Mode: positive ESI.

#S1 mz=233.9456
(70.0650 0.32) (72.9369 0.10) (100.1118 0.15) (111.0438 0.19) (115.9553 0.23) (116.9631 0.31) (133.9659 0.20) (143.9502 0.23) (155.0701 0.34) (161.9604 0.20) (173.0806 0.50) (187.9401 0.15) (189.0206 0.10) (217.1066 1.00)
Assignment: Losses from the precursor: CH2O2 to 187.9401. Retention time: 1.5 min.

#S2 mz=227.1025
(69.0331 0.07)[C4H5O+ loss of C6H10N2O3] (85.0283 0.13)[C4H5O2+ loss of C6H10N2O2] (86.0598 0.14)[C4H8NO+ loss of C6H7NO3] (87.0436 0.06)[C4H7O2+ loss of C6H8N2O2] (96.0439 0.07)[C5H6NO+ loss of C5H9NO3] (97.0283 0.08)[C5H5O2+ loss of C5H10N2O2] (111.9682 0.12) (138.0067 0.08) (163.9395 0.06) (167.0696 0.10)[C9H11O3+ loss of CH4N2O] (172.9748 0.12) (181.0493 0.09)[C9H9O4+ loss of CH6N2] (190.9856 0.09) (227.1020 1.00)[precursor]
Assignment: Best ion formula, uncertain: C10H15N2O4+. (p = 0.87). Retention time: 1.5 min.

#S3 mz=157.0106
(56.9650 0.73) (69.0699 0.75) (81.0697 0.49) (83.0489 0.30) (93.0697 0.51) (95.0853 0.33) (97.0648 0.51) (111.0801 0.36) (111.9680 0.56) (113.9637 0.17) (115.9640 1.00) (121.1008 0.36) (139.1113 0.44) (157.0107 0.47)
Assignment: No confident match or formula. Retention time: 1.5 min.

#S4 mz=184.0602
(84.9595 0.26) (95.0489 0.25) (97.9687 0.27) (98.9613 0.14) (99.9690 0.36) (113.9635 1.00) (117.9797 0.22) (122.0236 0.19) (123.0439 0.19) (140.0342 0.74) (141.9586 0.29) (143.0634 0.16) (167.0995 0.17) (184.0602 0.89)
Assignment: Ion C8H10NO4+, likely [M+H]+ of C8H9NO4; structure open. Some main peaks are unassigned, so the spectrum may be mixed. Retention time: 1.5 min.

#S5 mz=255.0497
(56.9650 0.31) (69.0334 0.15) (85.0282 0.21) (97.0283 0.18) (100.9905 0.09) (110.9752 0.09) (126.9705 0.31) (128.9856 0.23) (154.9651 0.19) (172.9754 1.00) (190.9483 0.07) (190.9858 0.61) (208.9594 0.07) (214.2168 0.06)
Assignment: Best ion formula, uncertain: C11H11O7+. This ion alone may not settle the call. Some main peaks are unassigned, so the spectrum may be mixed. Retention time: 1.5 min.

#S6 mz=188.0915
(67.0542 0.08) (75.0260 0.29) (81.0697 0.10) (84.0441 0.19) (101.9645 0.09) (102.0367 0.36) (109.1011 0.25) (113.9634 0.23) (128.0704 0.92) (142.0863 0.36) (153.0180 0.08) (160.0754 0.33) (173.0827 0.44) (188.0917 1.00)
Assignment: Composition C8H14NO4+; not identified further. Retention time: 1.5 min.

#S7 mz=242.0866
(83.0126 0.49)[C4H3O2+ loss of C3H13NO6] (87.0439 0.21)[C4H7O2+ loss of C3H9NO6] (99.0438 0.37)[C5H7O2+ loss of C2H9NO6] (105.0017 0.22) (107.9966 0.24) (111.0074 0.47)[C5H3O3+ loss of C2H13NO5] (115.0387 0.77)[C5H7O3+ loss of C2H9NO5] (117.0017 0.40) (129.0176 0.20)[C5H5O4+ loss of C2H11NO4] (130.9994 1.00) (140.0045 0.56) (143.0336 0.59)[C6H7O4+ loss of CH9NO4] (172.9754 0.36) (190.9855 0.21)
Assignment: Best ion formula, uncertain: C7H16NO8+. (p = 0.60). Retention time: 1.5 min.

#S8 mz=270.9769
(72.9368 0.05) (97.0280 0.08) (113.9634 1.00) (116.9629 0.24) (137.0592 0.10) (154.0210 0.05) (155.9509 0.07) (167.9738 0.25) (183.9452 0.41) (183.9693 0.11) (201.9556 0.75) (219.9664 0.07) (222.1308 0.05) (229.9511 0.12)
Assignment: Reads as inorganic or metal-containing ion. (p = 0.80). Retention time: 1.5 min.

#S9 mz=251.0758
(57.0337 0.28)[C3H5O+ loss of C6H10O7] (59.0491 0.14)[C3H7O+ loss of C6H8O7] (75.0439 0.19)[C3H7O2+ loss of C6H8O6] (81.0333 0.22)[C5H5O+ loss of C4H10O7] (120.0567 1.00)[C8H8O+•] (143.9506 0.15) (149.0229 0.59)[C8H5O3+ loss of CH10O5] (161.0959 0.12) (161.9611 0.13) (162.0990 0.33) (163.0753 0.21) (172.9755 0.27) (187.9404 0.12) (190.9860 0.14)
Assignment: Ion C9H15O8+, likely [M+H]+ of C9H14O8; structure open. A better scan would help confirm this. (p = 0.70). Retention time: 1.5 min.
Possible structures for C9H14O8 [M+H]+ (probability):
- O=C1OC(C(O)CO)C(OCC(O)CO)=C1O, p=0.12
- O=C1OC(C(O)CO)C(O)=C1OCC(O)CO, p=0.12
- none of these, p=0.76

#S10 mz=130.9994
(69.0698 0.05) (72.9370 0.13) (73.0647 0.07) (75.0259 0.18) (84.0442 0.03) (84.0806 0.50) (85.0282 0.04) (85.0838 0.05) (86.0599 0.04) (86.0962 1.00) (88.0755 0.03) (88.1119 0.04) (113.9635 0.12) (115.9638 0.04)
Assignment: Not annotated. Retention time: 1.5 min.

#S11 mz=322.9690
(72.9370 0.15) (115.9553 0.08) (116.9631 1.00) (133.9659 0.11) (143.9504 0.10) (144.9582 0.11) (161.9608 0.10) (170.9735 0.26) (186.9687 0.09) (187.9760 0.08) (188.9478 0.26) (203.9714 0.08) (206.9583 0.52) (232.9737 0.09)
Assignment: Reads as inorganic or metal-containing ion. (p = 0.80). Retention time: 1.5 min.

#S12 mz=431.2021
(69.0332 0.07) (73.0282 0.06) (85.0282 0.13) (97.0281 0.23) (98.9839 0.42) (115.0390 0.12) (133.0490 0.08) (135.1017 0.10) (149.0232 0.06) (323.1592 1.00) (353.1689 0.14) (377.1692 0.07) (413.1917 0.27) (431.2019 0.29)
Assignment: Losses from the precursor: H2O to 413.1917. Fragments with one fitting formula: 135.1017 C6H15O3+, 115.0390 C5H7O3+, 85.0282 C4H5O2+, 73.0282 C3H5O2+. Retention time: 1.6 min.

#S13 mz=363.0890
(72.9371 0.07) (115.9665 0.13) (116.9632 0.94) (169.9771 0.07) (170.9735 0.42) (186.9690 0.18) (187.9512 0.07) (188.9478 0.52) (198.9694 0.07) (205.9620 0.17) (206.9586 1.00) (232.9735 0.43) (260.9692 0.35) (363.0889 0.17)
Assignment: Best ion formula, uncertain: C12H20NaO11+. This ion alone may not settle the call. Some main peaks are unassigned, so the spectrum may be mixed. Retention time: 1.6 min.

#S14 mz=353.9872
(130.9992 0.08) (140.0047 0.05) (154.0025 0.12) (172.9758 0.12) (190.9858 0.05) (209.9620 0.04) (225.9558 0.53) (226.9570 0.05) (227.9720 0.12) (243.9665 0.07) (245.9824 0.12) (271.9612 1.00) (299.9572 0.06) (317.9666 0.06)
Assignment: Reads as inorganic or metal-containing ion. (p = 0.80). Retention time: 1.6 min.

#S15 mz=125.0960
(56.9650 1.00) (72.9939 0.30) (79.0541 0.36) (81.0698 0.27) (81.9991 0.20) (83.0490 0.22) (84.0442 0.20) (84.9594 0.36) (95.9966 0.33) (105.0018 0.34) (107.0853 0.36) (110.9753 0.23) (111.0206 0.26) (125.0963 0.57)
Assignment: Composition C8H13O+; not identified further. Some main peaks are unassigned, so the spectrum may be mixed. Retention time: 1.6 min.

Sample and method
Listed for the study as a whole: Aspergillaceae sp., Meruliaceae sp.
MS platform: Q Exactive Plus
Sample metadata: material: unwetted wood shavings; extract: 50/50 methanol/water
Study: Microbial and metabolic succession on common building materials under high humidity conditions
Keywords: metabolomics, built environment, wood
Accession: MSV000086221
